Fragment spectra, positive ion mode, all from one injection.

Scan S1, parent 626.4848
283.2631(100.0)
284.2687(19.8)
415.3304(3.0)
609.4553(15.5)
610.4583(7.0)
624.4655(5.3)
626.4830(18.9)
[M+NH4]+ of C32H64O10; probably CCCCCCCCCCCCCCCC(=O)OCCOCCOCCOCCOCCOCCOCCOCCO or a near isomer. tR 31.2 min.
Peak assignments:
283.2631 C18H35O2+
609.4553 C32H65O10+ (NH3 lost)
626.4830 C32H68NO10+ (precursor)
Ranked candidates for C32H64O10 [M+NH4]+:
0.73 CCCCCCCCCCCCCCCC(=O)OCCOCCOCCOCCOCCOCCOCCOCCO
0.27 not listed

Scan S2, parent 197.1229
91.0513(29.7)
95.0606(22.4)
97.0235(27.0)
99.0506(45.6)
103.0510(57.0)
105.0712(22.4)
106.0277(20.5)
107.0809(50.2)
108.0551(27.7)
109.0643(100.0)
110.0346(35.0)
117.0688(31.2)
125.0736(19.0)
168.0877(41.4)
No confident match or formula. tR 40.1 min.

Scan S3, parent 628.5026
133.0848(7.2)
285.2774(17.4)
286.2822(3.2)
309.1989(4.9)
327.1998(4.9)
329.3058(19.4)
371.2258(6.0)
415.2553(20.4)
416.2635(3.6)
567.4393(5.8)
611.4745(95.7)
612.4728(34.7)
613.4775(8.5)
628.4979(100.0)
Best ion formula, uncertain: C32H70NO10+. tR 30.2 min.
Peak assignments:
133.0848 C6H13O3+
285.2774 C18H37O2+
327.1998 C14H31O8+
371.2258 C16H35O9+
415.2553 C18H39O10+
567.4393 C30H63O9+ (C2H7NO lost)
611.4745 C32H67O10+ (NH3 lost)
628.4979 C32H70NO10+ (precursor)

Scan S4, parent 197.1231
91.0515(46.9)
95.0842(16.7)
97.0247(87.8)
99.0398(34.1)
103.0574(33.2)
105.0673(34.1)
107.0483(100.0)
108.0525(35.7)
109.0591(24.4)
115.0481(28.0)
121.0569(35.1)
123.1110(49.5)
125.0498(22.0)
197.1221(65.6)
Unassigned. tR 40.5 min.

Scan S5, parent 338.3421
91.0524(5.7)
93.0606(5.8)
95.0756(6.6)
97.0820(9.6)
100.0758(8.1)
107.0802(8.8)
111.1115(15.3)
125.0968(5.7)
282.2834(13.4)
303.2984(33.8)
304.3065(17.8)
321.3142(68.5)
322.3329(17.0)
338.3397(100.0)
Best ion formula, uncertain: C22H44NO+. tR 34.3 min.

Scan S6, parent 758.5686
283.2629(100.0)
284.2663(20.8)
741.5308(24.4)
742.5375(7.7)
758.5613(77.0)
Tentatively CCCCCCCCCCCCCCCC(=O)OCCOCCOCCOCCOCCOCCOCCOCCOCCOCCOCCO or a related isomer (C38H76O13, [M+NH4]+). tR 30.9 min.
Peak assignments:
283.2629 C18H35O2+
741.5308 C38H77O13+ (NH3 lost)
758.5613 C38H80NO13+ (precursor)
Ranked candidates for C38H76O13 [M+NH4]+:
0.69 CCCCCCCCCCCCCCCC(=O)OCCOCCOCCOCCOCCOCCOCCOCCOCCOCCOCCO
0.31 not listed

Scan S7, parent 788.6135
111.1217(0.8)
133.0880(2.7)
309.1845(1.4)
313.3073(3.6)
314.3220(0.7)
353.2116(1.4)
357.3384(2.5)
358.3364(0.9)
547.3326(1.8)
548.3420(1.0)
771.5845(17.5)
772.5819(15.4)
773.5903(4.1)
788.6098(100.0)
Best ion formula, uncertain: C40H86NO13+. tR 32.6 min.
Peak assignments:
309.1845 C21H25O2+
313.3073 C20H41O2+
547.3326 C24H51O13+
771.5845 C40H83O13+ (NH3 lost)
772.5819 C39H82NO13+ (CH4 lost)
788.6098 C40H86NO13+ (precursor)

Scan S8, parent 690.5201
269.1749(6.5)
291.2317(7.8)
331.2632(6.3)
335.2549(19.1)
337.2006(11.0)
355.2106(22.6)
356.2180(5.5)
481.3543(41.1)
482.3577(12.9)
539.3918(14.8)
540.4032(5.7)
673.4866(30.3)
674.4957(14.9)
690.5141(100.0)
Best ion formula, uncertain: C37H72NO10+. tR 29.9 min.
Peak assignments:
269.1749 C15H25O4+
291.2317 C19H31O2+
331.2632 C22H35O2+
335.2549 C21H35O3+
337.2006 C19H29O5+
355.2106 C19H31O6+
356.2180 C22H30NO3+
540.4032 C27H58NO9+
673.4866 C37H69O10+ (NH3 lost)
690.5141 C37H72NO10+ (precursor)

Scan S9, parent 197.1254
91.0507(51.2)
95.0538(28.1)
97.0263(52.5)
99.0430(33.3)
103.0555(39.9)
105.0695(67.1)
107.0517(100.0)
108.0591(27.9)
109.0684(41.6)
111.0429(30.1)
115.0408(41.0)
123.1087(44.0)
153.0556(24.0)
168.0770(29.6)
No annotation. tR 40.5 min.

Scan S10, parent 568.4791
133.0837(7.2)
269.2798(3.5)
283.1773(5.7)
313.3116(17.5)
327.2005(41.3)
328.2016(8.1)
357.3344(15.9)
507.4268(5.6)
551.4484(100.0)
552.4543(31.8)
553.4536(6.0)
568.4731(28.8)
Tentatively CCCCCCCCCCCCCCCCOCCOCCOCCOCCOCCOCCOCCO or a related isomer (C30H62O8, [M+NH4]+). Likely class: Organooxygen compounds. tR 33.0 min.
Peak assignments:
327.2005 C14H31O8+
507.4268 C28H59O7+ (C2H7NO lost)
551.4484 C30H63O8+ (NH3 lost)
568.4731 C30H66NO8+ (precursor)
Ranked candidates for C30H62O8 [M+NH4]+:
0.52 CCCCCCCCCCCCCCCCOCCOCCOCCOCCOCCOCCOCCO
0.04 CCCCCCCCC(CCCCCC)COCCOCCOCCOCCOCCOCCOCCO
0.44 not listed

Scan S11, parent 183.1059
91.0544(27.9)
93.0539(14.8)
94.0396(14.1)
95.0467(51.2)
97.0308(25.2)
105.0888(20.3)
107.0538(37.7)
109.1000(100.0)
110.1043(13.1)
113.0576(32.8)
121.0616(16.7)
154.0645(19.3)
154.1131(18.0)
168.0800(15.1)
Fragments with one fitting formula: 105.0888 C5H13O2+, 93.0539 C3H9O3+. tR 40.2 min.

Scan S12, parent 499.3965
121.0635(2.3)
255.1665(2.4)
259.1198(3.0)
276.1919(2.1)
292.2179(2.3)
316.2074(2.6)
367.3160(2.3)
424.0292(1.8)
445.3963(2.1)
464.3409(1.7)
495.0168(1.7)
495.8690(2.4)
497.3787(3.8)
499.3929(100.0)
Unassigned. tR 33.7 min.

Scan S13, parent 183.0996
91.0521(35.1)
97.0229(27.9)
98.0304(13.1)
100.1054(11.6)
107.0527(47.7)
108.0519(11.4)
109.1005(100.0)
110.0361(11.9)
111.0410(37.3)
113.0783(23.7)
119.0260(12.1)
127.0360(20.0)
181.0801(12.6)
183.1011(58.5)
Best ion formula, uncertain: C10H15O3+. This scan alone may not settle the call. Much of the strong signal is not assigned to this ion. tR 40.6 min.

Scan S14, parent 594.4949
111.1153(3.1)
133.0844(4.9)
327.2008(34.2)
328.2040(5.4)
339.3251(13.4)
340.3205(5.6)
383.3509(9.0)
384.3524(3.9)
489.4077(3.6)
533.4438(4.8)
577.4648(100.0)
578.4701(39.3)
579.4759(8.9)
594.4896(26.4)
Tentatively CCCCCCCCC=CCCCCCCCCOCCOCCOCCOCCOCCOCCOCCO or a related isomer (C32H64O8, [M+NH4]+). tR 33.1 min.
Peak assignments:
327.2008 C14H31O8+
533.4438 C30H61O7+ (C2H7NO lost)
577.4648 C32H65O8+ (NH3 lost)
594.4896 C32H68NO8+ (precursor)
Ranked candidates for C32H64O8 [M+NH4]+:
0.56 CCCCCCCCC=CCCCCCCCCOCCOCCOCCOCCOCCOCCOCCO
0.44 not listed

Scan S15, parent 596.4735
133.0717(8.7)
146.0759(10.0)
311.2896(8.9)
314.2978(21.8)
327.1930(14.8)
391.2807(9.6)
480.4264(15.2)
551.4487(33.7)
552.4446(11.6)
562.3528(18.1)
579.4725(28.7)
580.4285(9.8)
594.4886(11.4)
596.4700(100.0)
Precursor loses CH3NO to 551.4487. tR 33.7 min.

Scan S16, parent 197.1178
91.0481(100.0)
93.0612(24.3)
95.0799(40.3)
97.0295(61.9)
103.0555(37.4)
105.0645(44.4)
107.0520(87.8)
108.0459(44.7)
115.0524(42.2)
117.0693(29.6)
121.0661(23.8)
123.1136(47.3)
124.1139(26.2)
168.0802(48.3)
Fragments with one fitting formula: 97.0295 C5H5O2+. tR 40.5 min.

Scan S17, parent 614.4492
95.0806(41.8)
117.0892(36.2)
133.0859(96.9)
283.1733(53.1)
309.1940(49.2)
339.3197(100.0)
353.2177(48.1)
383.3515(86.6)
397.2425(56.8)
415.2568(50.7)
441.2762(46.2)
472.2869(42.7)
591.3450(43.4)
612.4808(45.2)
Best ion formula, uncertain: C30H64NO11+. tR 32.2 min.

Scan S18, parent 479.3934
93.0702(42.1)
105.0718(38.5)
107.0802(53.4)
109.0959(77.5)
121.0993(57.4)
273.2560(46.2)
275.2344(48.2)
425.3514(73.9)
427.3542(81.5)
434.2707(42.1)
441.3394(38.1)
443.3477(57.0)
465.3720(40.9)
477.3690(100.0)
Best ion formula, uncertain: C26H55O7+. This ion alone may not settle the call. Much of the strong signal is not assigned to this ion. tR 30.6 min.

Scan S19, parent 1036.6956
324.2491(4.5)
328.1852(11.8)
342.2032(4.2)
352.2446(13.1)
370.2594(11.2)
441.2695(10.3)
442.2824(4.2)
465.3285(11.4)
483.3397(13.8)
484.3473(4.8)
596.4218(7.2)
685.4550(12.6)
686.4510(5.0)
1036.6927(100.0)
Tentatively Pumilacidin B, CC(C)CCCCCCCCCC1CC(=O)NC(CCC(=O)O)C(=O)NC(CC(C)C)C(=O)NC(CC(C)C)C(=O)NC(CC(C)C)C(=O)NC(CC(=O)O)C(=O)NC(CC(C)C)C(=O)NC(C(C)C)C(=O)O1 or a related isomer (C53H93N7O13, [M+H]+). tR 31.0 min.

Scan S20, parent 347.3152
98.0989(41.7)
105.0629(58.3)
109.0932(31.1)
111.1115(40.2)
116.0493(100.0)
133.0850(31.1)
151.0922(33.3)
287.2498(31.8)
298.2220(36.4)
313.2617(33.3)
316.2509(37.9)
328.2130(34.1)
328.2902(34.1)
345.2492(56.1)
Best ion formula, uncertain: C20H43O4+. This ion alone may not settle the call. Much of the strong signal is not assigned to this ion. tR 30.7 min.

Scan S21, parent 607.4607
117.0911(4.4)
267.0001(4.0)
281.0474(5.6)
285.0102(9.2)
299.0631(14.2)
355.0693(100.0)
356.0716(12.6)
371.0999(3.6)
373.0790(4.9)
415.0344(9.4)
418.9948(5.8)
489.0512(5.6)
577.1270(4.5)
Reads as siloxane background ion. tR 30.8 min.

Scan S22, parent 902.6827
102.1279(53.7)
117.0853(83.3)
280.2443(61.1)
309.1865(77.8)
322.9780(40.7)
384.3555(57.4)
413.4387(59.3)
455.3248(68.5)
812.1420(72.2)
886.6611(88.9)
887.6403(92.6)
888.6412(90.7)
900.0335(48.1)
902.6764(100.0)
Fragments with one fitting formula: 102.1279 C6H16N+. tR 32.7 min.

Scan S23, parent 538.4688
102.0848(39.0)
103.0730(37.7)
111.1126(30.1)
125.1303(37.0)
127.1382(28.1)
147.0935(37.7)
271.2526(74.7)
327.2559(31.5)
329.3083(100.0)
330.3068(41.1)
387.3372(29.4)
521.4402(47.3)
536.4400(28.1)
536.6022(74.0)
Precursor loses NH3 to 521.4402. Fragments with one fitting formula: 125.1303 C9H17+. tR 33.3 min.

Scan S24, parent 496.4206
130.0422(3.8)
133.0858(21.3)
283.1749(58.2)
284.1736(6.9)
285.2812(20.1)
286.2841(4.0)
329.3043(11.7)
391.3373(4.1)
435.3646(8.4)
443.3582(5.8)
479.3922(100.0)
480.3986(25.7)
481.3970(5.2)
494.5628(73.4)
Likely formula C26H54O7 ([M+NH4]+, ion C26H58NO7+). tR 30.6 min.
Peak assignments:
283.1749 C12H27O7+
391.3373 C22H47O5+
435.3646 C24H51O6+ (C2H7NO lost)
479.3922 C26H55O7+ (NH3 lost)
Ranked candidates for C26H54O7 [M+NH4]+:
0.48 3,6,9,12,15,18-Hexaoxadotriacontan-1-ol, CCCCCCCCCCCCCCOCCOCCOCCOCCOCCOCCO
0.52 not listed

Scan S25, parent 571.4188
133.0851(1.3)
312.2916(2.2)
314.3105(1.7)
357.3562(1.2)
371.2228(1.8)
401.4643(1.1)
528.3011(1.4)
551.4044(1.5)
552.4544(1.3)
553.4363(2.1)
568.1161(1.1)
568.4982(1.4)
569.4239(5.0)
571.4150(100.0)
Best ion formula, uncertain: C30H60NaO8+. This ion alone may not settle the call. tR 33.4 min.

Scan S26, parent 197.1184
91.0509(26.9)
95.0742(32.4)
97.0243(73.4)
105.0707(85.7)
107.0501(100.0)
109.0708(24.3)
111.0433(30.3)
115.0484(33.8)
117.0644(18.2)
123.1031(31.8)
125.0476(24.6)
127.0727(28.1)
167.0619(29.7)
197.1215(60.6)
Not annotated. tR 40.6 min.

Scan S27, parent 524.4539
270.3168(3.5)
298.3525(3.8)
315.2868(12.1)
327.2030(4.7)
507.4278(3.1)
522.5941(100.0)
Best ion formula, uncertain: C28H62NO7+. Much of the strong signal is not assigned to this ion. tR 32.2 min.

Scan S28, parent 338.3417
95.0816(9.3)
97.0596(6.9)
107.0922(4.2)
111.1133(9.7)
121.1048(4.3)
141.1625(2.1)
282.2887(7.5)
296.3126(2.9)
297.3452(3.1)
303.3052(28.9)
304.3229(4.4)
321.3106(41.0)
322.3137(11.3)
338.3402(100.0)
Best ion formula, uncertain: C22H44NO+. tR 34.3 min.
Peak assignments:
141.1625 C10H21+
303.3052 C22H39+ (H2O + NH3 lost)
321.3106 C22H41O+ (NH3 lost)
338.3402 C22H44NO+ (precursor)

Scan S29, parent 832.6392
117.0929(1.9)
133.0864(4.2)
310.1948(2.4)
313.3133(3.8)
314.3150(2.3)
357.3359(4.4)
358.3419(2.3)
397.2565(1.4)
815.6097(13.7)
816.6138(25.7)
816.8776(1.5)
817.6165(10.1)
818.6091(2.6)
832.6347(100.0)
Likely formula C42H86O14 ([M+NH4]+, ion C42H90NO14+). tR 32.6 min.

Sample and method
Organism or sample type: Streptomyces
Instrument: micrOTOF-Q II
Insecticidal activity class: C
Setting: deep sea
Extract: ethyl acetate
Material: bacterial culture extract
Medium: A1 liquid medium
Method: C18 reverse phase, ESI positive, micrOTOF-Q II
Dataset: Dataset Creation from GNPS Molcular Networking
Tags: Marine, Bacteria
Repository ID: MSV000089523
